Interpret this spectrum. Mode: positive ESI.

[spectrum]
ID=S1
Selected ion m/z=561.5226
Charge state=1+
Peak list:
543.615 ... 569
525.571 ... 54
305.325 ... 45
287.268 ... 20
279.269 ... 999 = C19H35O+
265.250 ... 51
261.254 ... 107
247.253 ... 26
219.227 ... 24
165.166 ... 20
163.082 ... 22
149.062 ... 32
135.044 ... 45 = C8H7O2+
Assignment: C37H69O3+; most likely C37H68O3 as [M+H]+. No structure assigned. This scan alone may not settle the call. tR 3461 s.

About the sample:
Organism: Homo sapiens
Acquired on: LTQ Orbitrap Velos
Run details: time: 3 hours; treatment: MERS-CoV delta35 mutant infection; method: lipidomics, positive mode; material: Calu-3 2B4 cells
Title: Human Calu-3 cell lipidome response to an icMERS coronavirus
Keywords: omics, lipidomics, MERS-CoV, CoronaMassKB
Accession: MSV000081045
